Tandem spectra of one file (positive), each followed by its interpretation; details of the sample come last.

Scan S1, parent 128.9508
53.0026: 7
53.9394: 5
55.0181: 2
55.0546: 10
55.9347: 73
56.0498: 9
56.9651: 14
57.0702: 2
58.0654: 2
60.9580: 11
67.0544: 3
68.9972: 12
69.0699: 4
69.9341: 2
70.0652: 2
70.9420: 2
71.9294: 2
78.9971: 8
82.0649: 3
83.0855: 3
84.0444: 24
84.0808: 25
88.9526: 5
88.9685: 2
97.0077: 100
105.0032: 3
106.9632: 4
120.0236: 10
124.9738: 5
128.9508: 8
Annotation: Reads as iron adduct ion (FeC2H3NO2+). Retention time: 106 s.

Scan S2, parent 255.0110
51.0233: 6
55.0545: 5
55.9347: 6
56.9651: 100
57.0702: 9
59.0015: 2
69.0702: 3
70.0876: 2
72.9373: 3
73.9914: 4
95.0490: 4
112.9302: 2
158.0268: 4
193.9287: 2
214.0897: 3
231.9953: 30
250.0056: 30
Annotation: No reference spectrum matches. No formula scored well. Small ions: 51.0233 C4H3+. Retention time: 106 s.

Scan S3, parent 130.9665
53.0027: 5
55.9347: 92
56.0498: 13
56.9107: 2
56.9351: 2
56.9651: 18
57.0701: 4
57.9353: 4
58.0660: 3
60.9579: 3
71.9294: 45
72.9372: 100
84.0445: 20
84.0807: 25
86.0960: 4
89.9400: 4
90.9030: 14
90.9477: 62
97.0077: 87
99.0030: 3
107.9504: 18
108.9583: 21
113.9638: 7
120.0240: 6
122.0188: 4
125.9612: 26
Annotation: Likely inorganic or metal-containing ion. Retention time: 107 s.

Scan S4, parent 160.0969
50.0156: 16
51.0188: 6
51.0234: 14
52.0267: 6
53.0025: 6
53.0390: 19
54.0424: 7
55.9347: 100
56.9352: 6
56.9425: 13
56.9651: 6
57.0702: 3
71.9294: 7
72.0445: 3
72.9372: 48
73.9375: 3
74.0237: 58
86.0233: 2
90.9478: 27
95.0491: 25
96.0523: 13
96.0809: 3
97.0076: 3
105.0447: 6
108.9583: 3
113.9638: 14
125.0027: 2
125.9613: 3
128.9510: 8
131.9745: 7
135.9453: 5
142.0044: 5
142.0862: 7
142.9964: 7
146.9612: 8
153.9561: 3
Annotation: Likely formula C7H13NO3 ([M+H]+, ion C7H14NO3+). Some main peaks are unassigned, so the spectrum may be mixed. Retention time: 107 s.

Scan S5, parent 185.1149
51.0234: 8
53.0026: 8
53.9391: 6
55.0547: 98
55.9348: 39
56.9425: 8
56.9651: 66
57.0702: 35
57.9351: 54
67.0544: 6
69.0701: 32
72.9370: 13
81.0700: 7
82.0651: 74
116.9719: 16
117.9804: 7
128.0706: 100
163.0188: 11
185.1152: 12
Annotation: Tentative composition C8H18NaO3+. This scan alone may not settle the call. Some main peaks are unassigned, so the spectrum may be mixed. Retention time: 108 s.

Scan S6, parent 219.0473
50.0156: 48 = C4H2+•
51.0234: 89 = C4H3+ (loss of C8H8O2S)
53.0389: 67 = C4H5+ (loss of C8H6O2S)
55.9347: 7
56.9651: 100
57.0706: 5
78.0467: 6
95.0493: 79 = C6H7O+ (loss of C6H4OS)
105.0450: 10
113.9273: 6
136.0385: 5
141.0003: 40 = C6H5O2S+ (loss of C6H6)
162.0213: 6
190.9522: 10
219.0478: 47 = precursor
Annotation: [M+H]+ of C12H10O2S: Diphenylsulfone, O=S(=O)(c1ccccc1)c1ccccc1. Class: Benzene and substituted derivatives. Retention time: 108 s.
Ranked candidates for C12H10O2S [M+H]+: Diphenylsulfone, O=S(=O)(c1ccccc1)c1ccccc1 0.92; other 0.08

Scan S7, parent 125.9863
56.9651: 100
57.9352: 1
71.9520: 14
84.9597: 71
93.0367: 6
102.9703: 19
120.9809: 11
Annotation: Likely inorganic or metal-containing ion. Retention time: 108 s.

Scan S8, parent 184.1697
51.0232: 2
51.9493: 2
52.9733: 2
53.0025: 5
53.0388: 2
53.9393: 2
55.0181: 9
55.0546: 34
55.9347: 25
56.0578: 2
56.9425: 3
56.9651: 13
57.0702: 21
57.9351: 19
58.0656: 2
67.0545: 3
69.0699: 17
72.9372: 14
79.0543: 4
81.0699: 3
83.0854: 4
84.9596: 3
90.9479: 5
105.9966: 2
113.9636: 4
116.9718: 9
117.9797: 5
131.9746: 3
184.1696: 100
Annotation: Ion formula C11H22NO+; adduct and structure open. Retention time: 109 s.

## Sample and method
Sample origin: Homo sapiens
Mass spectrometer: Q Exactive
Study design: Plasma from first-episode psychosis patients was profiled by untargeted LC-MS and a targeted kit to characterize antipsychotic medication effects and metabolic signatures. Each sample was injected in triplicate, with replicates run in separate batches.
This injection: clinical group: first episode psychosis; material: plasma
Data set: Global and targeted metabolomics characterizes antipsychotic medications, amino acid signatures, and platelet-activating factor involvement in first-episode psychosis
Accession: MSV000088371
